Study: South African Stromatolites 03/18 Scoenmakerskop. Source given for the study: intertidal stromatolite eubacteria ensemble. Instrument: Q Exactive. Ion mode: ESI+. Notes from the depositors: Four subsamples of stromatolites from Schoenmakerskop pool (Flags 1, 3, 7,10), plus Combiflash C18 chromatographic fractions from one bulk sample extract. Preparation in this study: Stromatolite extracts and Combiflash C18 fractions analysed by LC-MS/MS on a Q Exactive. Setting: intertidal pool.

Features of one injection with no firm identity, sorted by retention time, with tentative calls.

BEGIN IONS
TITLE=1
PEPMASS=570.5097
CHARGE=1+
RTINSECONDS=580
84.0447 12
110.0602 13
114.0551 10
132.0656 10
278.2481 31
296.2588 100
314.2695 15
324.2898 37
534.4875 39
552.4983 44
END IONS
A weak lead: Cer 34:1;O4, C34H67NO5, [M+H]+. (p = 0.81).
Annotated peaks: 552.4983 C34H66NO4+ loss of H2O; 534.4875 C34H64NO3+ loss of 2 H2O; 324.2898 C20H38NO2+; 314.2695 C18H36NO3+; 296.2588 C18H34NO2+; 278.2481 C18H32NO+; 132.0656 C5H10NO3+; 114.0551 C5H8NO2+; 110.0602 C6H8NO+; 84.0447 C4H6NO+

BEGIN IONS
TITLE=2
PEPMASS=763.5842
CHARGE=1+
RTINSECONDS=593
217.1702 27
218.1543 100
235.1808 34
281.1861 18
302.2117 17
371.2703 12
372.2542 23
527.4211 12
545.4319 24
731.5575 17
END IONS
Ion C44H79N2O8+, likely [M+H]+ of C44H78N2O8; structure open. (p = 0.78).
Annotated peaks: 731.5575 C43H75N2O7+ loss of CH4O; 545.4319 C33H57N2O4+; 527.4211 C33H55N2O3+; 372.2542 C23H34NO3+; 371.2703 C23H35N2O2+; 302.2117 C19H28NO2+; 281.1861 C15H25N2O3+; 235.1808 C14H23N2O+; 218.1543 C14H20NO+; 217.1702 C14H21N2+

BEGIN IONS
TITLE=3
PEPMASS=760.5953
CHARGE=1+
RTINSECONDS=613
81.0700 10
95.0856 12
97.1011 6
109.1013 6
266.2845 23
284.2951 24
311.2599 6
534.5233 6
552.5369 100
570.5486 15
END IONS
Low-mass fragments fit 109.1013 C8H13+, 97.1011 C7H13+, 95.0856 C7H11+, 81.0700 C6H9+.

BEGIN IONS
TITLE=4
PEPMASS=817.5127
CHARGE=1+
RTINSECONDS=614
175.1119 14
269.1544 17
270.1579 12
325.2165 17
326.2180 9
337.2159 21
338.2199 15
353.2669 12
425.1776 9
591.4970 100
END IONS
A weak lead: SQDG 32:0, C41H78O12S, [M+Na]+. This scan alone may not settle the call. (p = 0.63).
Annotated peaks: 353.2669 C19H38NaO4+; 337.2159 C23H29O2+; 175.1119 C12H15O+

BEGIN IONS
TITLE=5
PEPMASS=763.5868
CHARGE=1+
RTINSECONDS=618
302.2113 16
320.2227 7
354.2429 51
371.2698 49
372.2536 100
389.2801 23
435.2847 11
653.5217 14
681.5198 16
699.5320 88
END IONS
Tentative composition C44H79N2O8+. This scan alone may not settle the call. (p = 0.67).
Annotated peaks: 699.5320 C42H71N2O6+ loss of C2H8O2; 681.5198 C42H69N2O5+ loss of C2H10O3; 653.5217 C38H71NO7+•; 435.2847 C24H39N2O5+; 389.2801 C23H37N2O3+; 372.2536 C23H34NO3+; 371.2698 C23H35N2O2+; 354.2429 C23H32NO2+; 320.2227 C19H30NO3+; 302.2113 C19H28NO2+

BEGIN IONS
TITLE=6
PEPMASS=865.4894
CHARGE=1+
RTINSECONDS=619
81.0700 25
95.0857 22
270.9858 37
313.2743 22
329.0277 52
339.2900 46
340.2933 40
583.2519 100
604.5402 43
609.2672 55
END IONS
Low-mass fragments fit 95.0857 C7H11+, 81.0700 C6H9+.

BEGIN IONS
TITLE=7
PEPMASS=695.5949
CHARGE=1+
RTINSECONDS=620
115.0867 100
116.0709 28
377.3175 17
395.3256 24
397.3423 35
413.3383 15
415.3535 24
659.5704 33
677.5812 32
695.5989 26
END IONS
Tentative composition C41H79N2O6+. Another ion of the same compound would help confirm this. (p = 0.79).
Annotated peaks: 695.5989 C41H79N2O6+ (precursor); 677.5812 C41H77N2O5+ loss of H2O; 659.5704 C41H75N2O4+ loss of 2 H2O; 415.3535 C23H47N2O4+; 413.3383 C23H45N2O4+; 397.3423 C23H45N2O3+; 377.3175 C23H41N2O2+; 116.0709 C5H10NO2+; 115.0867 C5H11N2O+

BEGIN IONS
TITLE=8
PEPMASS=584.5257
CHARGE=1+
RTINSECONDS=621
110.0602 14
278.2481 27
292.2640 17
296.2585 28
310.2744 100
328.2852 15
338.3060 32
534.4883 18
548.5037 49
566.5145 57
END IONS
Likely the lipid Cer 35:1;O4 (C35H69NO5, [M+H]+). (p = 0.83).
Annotated peaks: 566.5145 C35H68NO4+ loss of H2O; 548.5037 C35H66NO3+ loss of 2 H2O; 534.4883 C34H64NO3+ loss of CH6O2; 338.3060 C21H40NO2+; 328.2852 C19H38NO3+; 310.2744 C19H36NO2+; 296.2585 C18H34NO2+; 292.2640 C19H34NO+; 278.2481 C18H32NO+; 110.0602 C6H8NO+

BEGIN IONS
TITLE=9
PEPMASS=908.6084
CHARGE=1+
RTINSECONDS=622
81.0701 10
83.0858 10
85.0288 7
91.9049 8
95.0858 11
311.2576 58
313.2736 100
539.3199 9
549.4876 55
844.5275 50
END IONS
Low-mass fragments fit 95.0858 C7H11+, 85.0288 C4H5O2+, 83.0858 C6H11+, 81.0701 C6H9+.

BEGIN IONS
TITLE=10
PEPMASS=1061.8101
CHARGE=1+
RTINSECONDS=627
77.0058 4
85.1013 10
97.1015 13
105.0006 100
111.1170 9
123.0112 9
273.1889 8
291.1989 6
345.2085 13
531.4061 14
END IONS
Tentative composition C60H117O10S2+. (p = 0.58).
Chance of each structure for C30H58O5S [2M+H]+: Didodecyl 3,3'-sulphinylbispropionate, CCCCCCCCCCCCOC(=O)CC[S+]([O-])CCC(=O)OCCCCCCCCCCCC: 0.30; none of these: 0.70
Annotated peaks: 345.2085 C18H33O4S+; 291.1989 C15H31O3S+; 273.1889 C15H29O2S+; 123.0112 C3H7O3S+; 111.1170 C8H15+; 105.0006 C3H5O2S+; 97.1015 C7H13+; 85.1013 C6H13+

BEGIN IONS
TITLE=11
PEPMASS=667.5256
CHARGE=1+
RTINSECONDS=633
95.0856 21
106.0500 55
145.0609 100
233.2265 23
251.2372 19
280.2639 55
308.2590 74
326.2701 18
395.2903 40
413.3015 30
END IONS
Ion C38H71N2O7+, likely [M+H]+ of C38H70N2O7; structure open. Likely class: Carboxylic acids and derivatives. (p = 0.98).
Chance of each structure for C38H70N2O7 [M+H]+: CCCCCCC=CCCCCCCCC(=O)OC(CCCCCCCC)CCCCCCCC(=O)NCC(=O)NC(CO)C(=O)O: 0.11; CC(C)CCCCCCCCC=CCCC(=O)OC(CCCCCCCCCCCC(C)C)CC(=O)NCC(=O)NC(CO)C(=O)O (in silico): 0.03; none of these: 0.86
Annotated peaks: 413.3015 C22H41N2O5+; 395.2903 C22H39N2O4+; 326.2701 C19H36NO3+; 308.2590 C19H34NO2+; 280.2639 C18H34NO+; 251.2372 C17H31O+; 233.2265 C17H29+; 145.0609 C5H9N2O3+; 106.0500 C3H8NO3+; 95.0856 C7H11+

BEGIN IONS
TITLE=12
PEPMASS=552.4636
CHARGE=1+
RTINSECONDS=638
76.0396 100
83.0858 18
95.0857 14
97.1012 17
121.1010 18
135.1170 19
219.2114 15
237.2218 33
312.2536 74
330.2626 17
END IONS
Ion C33H62NO5+, likely [M+H]+ of C33H61NO5; structure open. Likely class: Carboxylic acids and derivatives. (p = 0.93).
Chance of each structure for C33H61NO5 [M+H]+: CC(C)CCCCCCCC=CCCC(=O)OC(CCCCCCCCCCC(C)C)CC(=O)NCC(=O)O: 0.18; 2-[8-[(Z)-pentadec-9-enoyl]oxyhexadecanoylamino]acetic acid, CCCCCC=CCCCCCCCC(=O)OC(CCCCCCCC)CCCCCCC(=O)NCC(=O)O: 0.06; 2-[8-[(Z)-hexadec-9-enoyl]oxypentadecanoylamino]acetic acid, CCCCCCC=CCCCCCCCC(=O)OC(CCCCCCC)CCCCCCC(=O)NCC(=O)O: 0.03; none of these: 0.73
Annotated peaks: 312.2536 C18H34NO3+; 237.2218 C16H29O+; 219.2114 C16H27+; 135.1170 C10H15+; 121.1010 C9H13+; 97.1012 C7H13+; 95.0857 C7H11+; 83.0858 C6H11+; 76.0396 C2H6NO2+

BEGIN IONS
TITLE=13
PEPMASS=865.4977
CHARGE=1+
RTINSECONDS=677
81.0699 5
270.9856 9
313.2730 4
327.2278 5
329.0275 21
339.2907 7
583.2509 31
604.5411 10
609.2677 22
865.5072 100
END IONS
Low-mass fragments fit 81.0699 C6H9+.

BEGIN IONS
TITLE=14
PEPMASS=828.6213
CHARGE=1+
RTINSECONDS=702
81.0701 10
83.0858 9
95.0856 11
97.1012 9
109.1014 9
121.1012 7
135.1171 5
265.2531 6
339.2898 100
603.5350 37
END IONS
Low-mass fragments fit 135.1171 C10H15+, 121.1012 C9H13+, 109.1014 C8H13+, 97.1012 C7H13+, 95.0856 C7H11+, 83.0858 C6H11+, 81.0701 C6H9+.

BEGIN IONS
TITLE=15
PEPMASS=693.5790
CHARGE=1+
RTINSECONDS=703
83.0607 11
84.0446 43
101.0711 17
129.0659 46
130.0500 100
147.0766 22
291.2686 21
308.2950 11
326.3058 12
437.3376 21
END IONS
Low-mass fragments fit 147.0766 C5H11N2O3+, 130.0500 C5H8NO3+, 129.0659 C5H9N2O2+, 101.0711 C4H9N2O+, 84.0446 C4H6NO+, 83.0607 C4H7N2+. Possible markers: 84.0446 (glutamate or glutamine fragment).
